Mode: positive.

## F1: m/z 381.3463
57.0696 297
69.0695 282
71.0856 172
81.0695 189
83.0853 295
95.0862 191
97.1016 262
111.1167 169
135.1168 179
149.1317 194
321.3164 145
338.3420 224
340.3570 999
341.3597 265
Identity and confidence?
Precursor loses HNCO to 338.3420. Low-mass fragments fit 149.1317 C11H17+, 135.1168 C10H15+, 111.1167 C8H15+, 97.1016 C7H13+, 95.0862 C7H11+, 83.0853 C6H11+, 81.0695 C6H9+, 71.0856 C5H11+, 69.0695 C5H9+, 57.0696 C4H9+. Elutes at 701 s.

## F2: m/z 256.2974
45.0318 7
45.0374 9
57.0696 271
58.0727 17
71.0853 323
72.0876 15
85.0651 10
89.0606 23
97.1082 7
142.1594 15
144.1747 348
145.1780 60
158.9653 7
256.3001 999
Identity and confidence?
Ion formula probably C17H38N+. Estimated probability 0.80. Elutes at 797 s.
Peak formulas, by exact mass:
  57.0696 C4H9+
  71.0853 C5H11+
  142.1594 C9H20N+
  144.1747 C9H22N+
  256.3001 C17H38N+ (precursor)

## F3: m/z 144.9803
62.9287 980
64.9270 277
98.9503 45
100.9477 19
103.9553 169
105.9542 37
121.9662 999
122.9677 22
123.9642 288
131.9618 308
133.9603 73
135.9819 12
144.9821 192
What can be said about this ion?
Likely inorganic or metal-containing ion. Estimated probability 0.80. Elutes at 751 s.

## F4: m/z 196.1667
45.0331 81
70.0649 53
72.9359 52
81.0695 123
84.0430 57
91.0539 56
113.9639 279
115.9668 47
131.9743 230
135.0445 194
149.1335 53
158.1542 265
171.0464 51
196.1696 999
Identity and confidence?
Ion formula probably C12H22NO+. The call may need more than this one scan. Elutes at 468 s.

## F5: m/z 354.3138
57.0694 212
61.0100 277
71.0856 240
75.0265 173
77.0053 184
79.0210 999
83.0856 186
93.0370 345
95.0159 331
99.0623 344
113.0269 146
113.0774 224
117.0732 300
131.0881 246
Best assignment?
Low-mass fragments fit 83.0856 C6H11+, 71.0856 C5H11+, 57.0694 C4H9+. Elutes at 656 s.

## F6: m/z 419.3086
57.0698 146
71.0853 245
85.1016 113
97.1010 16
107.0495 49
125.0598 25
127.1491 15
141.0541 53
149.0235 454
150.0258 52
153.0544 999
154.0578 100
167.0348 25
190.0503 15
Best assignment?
Ion formula probably C24H44NaO4+. This scan alone may not settle the call. Estimated probability 0.74. Elutes at 696 s.
Peak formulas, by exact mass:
  57.0698 C4H9+
  71.0853 C5H11+
  85.1016 C6H13+
  107.0495 C7H7O+
  141.0541 C7H9O3+
  153.0544 C8H9O3+

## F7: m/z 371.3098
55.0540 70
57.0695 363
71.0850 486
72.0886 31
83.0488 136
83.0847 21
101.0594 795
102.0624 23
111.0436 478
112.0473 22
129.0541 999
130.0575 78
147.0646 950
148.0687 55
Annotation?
Likely Di(2-ethylhexyl) adipate, CCCCC(CC)COC(=O)CCCCC(=O)OCC(CC)CCCC (C22H42O4, [M+H]+). Likely class: Fatty Acyls. Estimated probability 0.89. Elutes at 671 s.
Structure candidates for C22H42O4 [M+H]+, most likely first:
  89% Di(2-ethylhexyl) adipate, CCCCC(CC)COC(=O)CCCCC(=O)OCC(CC)CCCC
  11% something else
Peak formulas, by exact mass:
  55.0540 C4H7+
  57.0695 C4H9+ (piece *CCCC)
  71.0850 C5H11+
  83.0488 C5H7O+
  101.0594 C5H9O2+
  111.0436 C6H7O2+
  129.0541 C6H9O3+
  147.0646 C6H11O4+

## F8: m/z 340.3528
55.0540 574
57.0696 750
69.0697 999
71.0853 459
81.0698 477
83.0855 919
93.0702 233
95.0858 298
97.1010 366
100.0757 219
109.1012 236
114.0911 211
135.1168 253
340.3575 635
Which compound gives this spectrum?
Ion formula probably C22H46NO+. Estimated probability 0.69. Elutes at 690 s.
Structure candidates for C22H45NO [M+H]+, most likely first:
  15% Docosanamide, CCCCCCCCCCCCCCCCCCCCCC(N)=O
  85% something else
Peak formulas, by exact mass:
  55.0540 C4H7+
  57.0696 C4H9+
  69.0697 C5H9+
  71.0853 C5H11+
  81.0698 C6H9+
  83.0855 C6H11+
  93.0702 C7H9+
  95.0858 C7H11+
  97.1010 C7H13+
  100.0757 C5H10NO+
  109.1012 C8H13+
  114.0911 C6H12NO+
  135.1168 C10H15+
  340.3575 C22H46NO+ (precursor)

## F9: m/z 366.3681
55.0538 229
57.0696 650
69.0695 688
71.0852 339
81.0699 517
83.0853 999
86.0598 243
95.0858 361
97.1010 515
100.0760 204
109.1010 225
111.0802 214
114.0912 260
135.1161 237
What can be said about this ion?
Ion C24H48NO+, likely [M+H]+ of C24H47NO; structure open. Likely class: Fatty Acyls. Estimated probability 0.94. Elutes at 688 s.
Peak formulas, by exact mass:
  55.0538 C4H7+
  57.0696 C4H9+
  69.0695 C5H9+
  71.0852 C5H11+
  81.0699 C6H9+
  83.0853 C6H11+
  86.0598 C4H8NO+
  95.0858 C7H11+
  97.1010 C7H13+
  100.0760 C5H10NO+
  109.1010 C8H13+
  111.0802 C7H11O+
  114.0912 C6H12NO+
  135.1161 C10H15+

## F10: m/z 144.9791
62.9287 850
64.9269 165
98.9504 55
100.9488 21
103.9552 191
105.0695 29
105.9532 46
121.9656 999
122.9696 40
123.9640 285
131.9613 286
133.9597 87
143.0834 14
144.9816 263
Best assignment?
Likely inorganic or metal-containing ion. Estimated probability 0.80. Elutes at 729 s.

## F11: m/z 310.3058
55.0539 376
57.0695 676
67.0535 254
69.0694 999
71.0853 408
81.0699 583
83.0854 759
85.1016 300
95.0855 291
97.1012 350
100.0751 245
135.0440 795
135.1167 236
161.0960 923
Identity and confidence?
Ion C20H40NO+, likely [M+H]+ of C20H39NO; structure open. Estimated probability 0.71. Elutes at 645 s.
Peak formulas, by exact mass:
  55.0539 C4H7+
  57.0695 C4H9+
  67.0535 C5H7+
  69.0694 C5H9+
  71.0853 C5H11+
  81.0699 C6H9+
  83.0854 C6H11+
  85.1016 C6H13+
  95.0855 C7H11+
  97.1012 C7H13+
  100.0751 C5H10NO+
  135.1167 C10H15+

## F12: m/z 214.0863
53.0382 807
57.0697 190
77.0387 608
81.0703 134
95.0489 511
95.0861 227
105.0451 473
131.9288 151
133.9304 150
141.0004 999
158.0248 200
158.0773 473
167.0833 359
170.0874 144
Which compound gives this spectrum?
Precursor loses C4H8 to 158.0248. Low-mass fragments fit 95.0861 C7H11+, 81.0703 C6H9+, 77.0387 C6H5+, 57.0697 C4H9+, 53.0382 C4H5+. Elutes at 475 s.

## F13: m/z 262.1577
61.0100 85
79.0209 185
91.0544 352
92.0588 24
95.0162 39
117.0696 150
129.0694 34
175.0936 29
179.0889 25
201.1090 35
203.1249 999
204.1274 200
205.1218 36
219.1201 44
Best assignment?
Low-mass fragments fit 117.0696 C9H9+, 91.0544 C7H7+. Commonly read as 91.0544 (benzyl or tropylium), though other structures fit. Elutes at 493 s.

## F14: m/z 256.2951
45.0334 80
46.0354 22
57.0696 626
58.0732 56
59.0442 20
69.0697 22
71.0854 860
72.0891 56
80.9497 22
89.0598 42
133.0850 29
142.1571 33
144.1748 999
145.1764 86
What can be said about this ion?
Ion formula probably C17H38N+. Estimated probability 0.80. Elutes at 762 s.
Peak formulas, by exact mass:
  57.0696 C4H9+
  71.0854 C5H11+
  144.1748 C9H22N+

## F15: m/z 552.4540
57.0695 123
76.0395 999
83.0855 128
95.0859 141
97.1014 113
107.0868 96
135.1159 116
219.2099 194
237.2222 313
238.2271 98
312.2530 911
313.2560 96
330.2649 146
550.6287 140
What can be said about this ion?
[M+H]+ of C33H61NO5; a weak lead is CC(C)CCCCCCCC=CCCC(=O)OC(CCCCCCCCCCC(C)C)CC(=O)NCC(=O)O or something close to it. Likely class: Carboxylic acids and derivatives. Estimated probability 0.50. Elutes at 704 s.
Structure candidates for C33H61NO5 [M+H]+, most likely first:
  18% CC(C)CCCCCCCC=CCCC(=O)OC(CCCCCCCCCCC(C)C)CC(=O)NCC(=O)O
  9% 2-[8-[(Z)-pentadec-9-enoyl]oxyhexadecanoylamino]acetic acid, CCCCCC=CCCCCCCCC(=O)OC(CCCCCCCC)CCCCCCC(=O)NCC(=O)O
  73% something else
Peak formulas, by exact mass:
  57.0695 C4H9+
  76.0395 C2H6NO2+
  83.0855 C6H11+
  95.0859 C7H11+
  97.1014 C7H13+
  135.1159 C10H15+
  219.2099 C16H27+
  237.2222 C16H29O+
  312.2530 C18H34NO3+
  330.2649 C18H36NO4+

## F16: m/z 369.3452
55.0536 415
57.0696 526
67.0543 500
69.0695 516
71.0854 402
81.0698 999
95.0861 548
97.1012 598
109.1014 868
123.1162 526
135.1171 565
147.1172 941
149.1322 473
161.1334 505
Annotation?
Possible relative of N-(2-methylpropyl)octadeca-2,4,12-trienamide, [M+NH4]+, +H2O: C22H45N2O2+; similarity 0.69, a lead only. Formula candidates: C22H45N2O2+ 0.29. Low-mass fragments fit 149.1322 C11H17+, 147.1172 C11H15+, 135.1171 C10H15+, 123.1162 C9H15+, 109.1014 C8H13+, 97.1012 C7H13+, 95.0861 C7H11+, 81.0698 C6H9+, 71.0854 C5H11+, 69.0695 C5H9+, 67.0543 C5H7+, 57.0696 C4H9+, 55.0536 C4H7+. Elutes at 709 s.

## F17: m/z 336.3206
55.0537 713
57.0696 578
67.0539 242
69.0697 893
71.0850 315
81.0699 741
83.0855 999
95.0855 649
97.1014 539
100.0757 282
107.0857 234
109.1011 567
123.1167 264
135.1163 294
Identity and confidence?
A weak lead: FA 22:2 amide, C22H41NO, [M+H]+. Estimated probability 0.91. Elutes at 648 s.
Peak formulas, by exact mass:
  55.0537 C4H7+
  57.0696 C4H9+
  67.0539 C5H7+
  69.0697 C5H9+
  71.0850 C5H11+
  81.0699 C6H9+
  83.0855 C6H11+
  95.0855 C7H11+
  97.1014 C7H13+
  100.0757 C5H10NO+
  107.0857 C8H11+
  109.1011 C8H13+
  123.1167 C9H15+
  135.1163 C10H15+

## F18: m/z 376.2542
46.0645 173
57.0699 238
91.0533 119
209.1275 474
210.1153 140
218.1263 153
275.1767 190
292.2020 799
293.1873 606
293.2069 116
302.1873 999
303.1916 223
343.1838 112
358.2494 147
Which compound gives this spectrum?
Low-mass fragments fit 91.0533 C7H7+, 57.0699 C4H9+, 46.0645 C2H8N+. Elutes at 502 s.

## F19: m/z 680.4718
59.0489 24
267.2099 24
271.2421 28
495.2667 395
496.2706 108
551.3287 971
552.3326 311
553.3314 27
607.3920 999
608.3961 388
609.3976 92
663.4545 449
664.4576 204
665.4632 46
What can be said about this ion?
Likely Tris(2,4-di-tert-butylphenyl)phosphate, CC(C)(C)c1ccc(OP(=O)(Oc2ccc(C(C)(C)C)cc2C(C)(C)C)Oc2ccc(C(C)(C)C)cc2C(C)(C)C)c(C(C)(C)C)c1 (C42H63O4P, [M+NH4]+). Likely class: Organic phosphoric acids and derivatives. Estimated probability 0.80. Elutes at 738 s.
Structure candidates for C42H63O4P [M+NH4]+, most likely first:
  80% Tris(2,4-di-tert-butylphenyl)phosphate, CC(C)(C)c1ccc(OP(=O)(Oc2ccc(C(C)(C)C)cc2C(C)(C)C)Oc2ccc(C(C)(C)C)cc2C(C)(C)C)c(C(C)(C)C)c1
  20% something else
Peak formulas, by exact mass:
  495.2667 C30H40O4P+
  551.3287 C34H48O4P+
  607.3920 C38H56O4P+ (C4H11N lost)
  663.4545 C42H64O4P+ (NH3 lost)

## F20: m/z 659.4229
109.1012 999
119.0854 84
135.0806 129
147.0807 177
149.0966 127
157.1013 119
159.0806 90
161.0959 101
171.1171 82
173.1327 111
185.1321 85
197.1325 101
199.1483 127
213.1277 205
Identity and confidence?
Likely Fucoxanthin, CC(=O)OC1CC(C)(C)C(=C=CC(C)=CC=CC(C)=CC=CC=C(C)C=CC=C(C)C(=O)CC23OC2(C)CC(O)CC3(C)C)C(C)(O)C1 (C42H58O6, [M+H]+). Likely class: Prenol lipids. Estimated probability 0.86. Elutes at 621 s.
Structure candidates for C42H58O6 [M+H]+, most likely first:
  86% Fucoxanthin, CC(=O)OC1CC(C)(C)C(=C=CC(C)=CC=CC(C)=CC=CC=C(C)C=CC=C(C)C(=O)CC23OC2(C)CC(O)CC3(C)C)C(C)(O)C1
  14% something else
Peak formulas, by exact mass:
  109.1012 C8H13+
  119.0854 C9H11+
  135.0806 C9H11O+
  147.0807 C10H11O+
  149.0966 C10H13O+
  157.1013 C12H13+
  159.0806 C11H11O+
  161.0959 C11H13O+
  171.1171 C13H15+
  173.1327 C13H17+
  185.1321 C14H17+
  197.1325 C15H17+
  199.1483 C15H19+
  213.1277 C15H17O+

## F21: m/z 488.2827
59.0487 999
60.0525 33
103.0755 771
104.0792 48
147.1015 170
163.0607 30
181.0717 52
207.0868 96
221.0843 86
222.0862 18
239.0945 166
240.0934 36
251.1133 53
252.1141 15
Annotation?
Formula candidates: C24H42NO9+ 0.47. Low-mass fragments fit 103.0755 C5H11O2+, 59.0487 C3H7O+. Elutes at 616 s.

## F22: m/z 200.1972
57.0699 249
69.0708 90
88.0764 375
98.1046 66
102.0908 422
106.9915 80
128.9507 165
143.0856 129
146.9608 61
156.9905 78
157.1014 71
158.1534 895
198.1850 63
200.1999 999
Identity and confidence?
Ion C12H26NO+, likely [M+H]+ of C12H25NO; structure open. Estimated probability 0.83. Elutes at 527 s.
Peak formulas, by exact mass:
  57.0699 C4H9+
  69.0708 C5H9+
  88.0764 C4H10NO+
  102.0908 C5H12NO+ (C7H14 lost)
  158.1534 C9H20NO+ (C3H6 lost)
  200.1999 C12H26NO+ (precursor)

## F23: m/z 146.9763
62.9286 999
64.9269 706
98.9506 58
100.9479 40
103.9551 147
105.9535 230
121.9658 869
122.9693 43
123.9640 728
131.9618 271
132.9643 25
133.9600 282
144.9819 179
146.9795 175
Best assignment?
Likely inorganic or metal-containing ion. Estimated probability 0.80. Elutes at 760 s.

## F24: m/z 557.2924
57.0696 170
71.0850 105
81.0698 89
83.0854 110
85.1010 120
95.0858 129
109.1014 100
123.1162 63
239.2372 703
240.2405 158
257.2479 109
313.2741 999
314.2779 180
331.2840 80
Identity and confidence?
A weak lead: SQMG 16:0, C25H48O11S, [M+H]+. Estimated probability 0.65. Elutes at 651 s.
Peak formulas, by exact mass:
  57.0696 C4H9+
  71.0850 C5H11+
  81.0698 C6H9+
  83.0854 C6H11+
  85.1010 C6H13+
  95.0858 C7H11+
  109.1014 C8H13+
  123.1162 C9H15+
  239.2372 C16H31O+
  257.2479 C16H33O2+
  313.2741 C19H37O3+
  331.2840 C19H39O4+

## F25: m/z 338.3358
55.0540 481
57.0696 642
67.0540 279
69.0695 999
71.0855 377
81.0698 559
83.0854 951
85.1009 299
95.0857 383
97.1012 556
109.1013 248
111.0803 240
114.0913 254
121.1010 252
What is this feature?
Low-mass fragments fit 109.1013 C8H13+, 97.1012 C7H13+, 95.0857 C7H11+, 85.1009 C6H13+, 83.0854 C6H11+, 81.0698 C6H9+, 71.0855 C5H11+, 69.0695 C5H9+, 67.0540 C5H7+, 57.0696 C4H9+, 55.0540 C4H7+. Elutes at 662 s.

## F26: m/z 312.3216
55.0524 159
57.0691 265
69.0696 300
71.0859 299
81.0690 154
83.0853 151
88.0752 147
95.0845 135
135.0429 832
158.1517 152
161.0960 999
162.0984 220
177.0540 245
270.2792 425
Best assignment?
Ion formula probably C20H42NO+. Elutes at 664 s.

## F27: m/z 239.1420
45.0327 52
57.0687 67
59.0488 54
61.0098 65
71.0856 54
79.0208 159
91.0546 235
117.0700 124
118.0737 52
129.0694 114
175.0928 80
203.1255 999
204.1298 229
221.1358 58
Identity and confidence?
Low-mass fragments fit 129.0694 C10H9+, 117.0700 C9H9+, 91.0546 C7H7+, 71.0856 C5H11+, 59.0488 C3H7O+, 45.0327 C2H5O+. Commonly read as 91.0546 (benzyl or tropylium), though other structures fit. Elutes at 494 s.

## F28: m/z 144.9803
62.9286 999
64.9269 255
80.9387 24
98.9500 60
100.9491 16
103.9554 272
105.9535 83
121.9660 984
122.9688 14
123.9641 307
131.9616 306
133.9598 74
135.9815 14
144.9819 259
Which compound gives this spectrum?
Likely inorganic or metal-containing ion. Estimated probability 0.80. Elutes at 777 s.

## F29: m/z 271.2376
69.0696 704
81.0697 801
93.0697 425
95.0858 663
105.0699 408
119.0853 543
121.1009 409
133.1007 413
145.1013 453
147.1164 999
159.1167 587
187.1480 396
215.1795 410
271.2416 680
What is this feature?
Formula candidates: C15H31N2O2+ 0.09. Low-mass fragments fit 95.0858 C7H11+, 93.0697 C7H9+, 81.0697 C6H9+, 69.0696 C5H9+. Elutes at 573 s.

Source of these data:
Organism: Taonia atomaria
Mass spectrometer: LCMS q-Tof
Preparation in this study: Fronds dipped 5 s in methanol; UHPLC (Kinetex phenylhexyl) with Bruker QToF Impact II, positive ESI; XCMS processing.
Extract: methanol, 5 s dip
Material: algal surface extract
Study: Taonia atomaria surface metabolome 2017 monitoring
